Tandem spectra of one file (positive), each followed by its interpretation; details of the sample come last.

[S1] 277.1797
56.9654 26
57.0706 96 C4H9+
84.9601 82
102.9705 10
119.0490 10 C8H7O+
147.0439 100 C9H7O2+
165.0543 86 C9H9O3+
179.1062 11 C11H15O2+ (C6H10O lost)
203.1071 10 C13H15O2+ (C4H10O lost)
212.9462 37
221.1172 77 C13H17O3+ (C4H8 lost)
230.9564 30
235.1684 55
277.1787 67 C17H25O3+ precursor
Annotation: [M+H]+ of C17H24O3; best candidate, uncertain: 3,5-Di-tert-butyl-4-hydroxycinnamic acid, (E)-, CC(C)(C)c1cc(C=CC(=O)O)cc(C(C)(C)C)c1O. RT 6.2 min.
Structure candidates for C17H24O3 [M+H]+, most likely first: 3,5-Di-tert-butyl-4-hydroxycinnamic acid, (E)-, CC(C)(C)c1cc(C=CC(=O)O)cc(C(C)(C)C)c1O, p=0.64; none of these, p=0.36

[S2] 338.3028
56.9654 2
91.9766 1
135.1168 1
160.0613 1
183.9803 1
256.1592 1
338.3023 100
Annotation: Ion formula probably C19H41NNaO2+. This ion alone may not settle the call. RT 6.2 min.

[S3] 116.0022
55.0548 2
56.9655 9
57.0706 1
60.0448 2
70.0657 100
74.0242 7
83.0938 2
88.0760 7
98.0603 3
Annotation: No formula scored well. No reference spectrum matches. RT 6.2 min.

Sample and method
Acquired on: Q Exactive Plus
State: PA
Material: backyard soil
Setting: city: Hummelstown
Method: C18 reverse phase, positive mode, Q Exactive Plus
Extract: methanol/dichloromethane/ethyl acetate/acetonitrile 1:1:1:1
Study: Universtiy of Oklahoma USA soils 2019
Tags: soil, citizen science
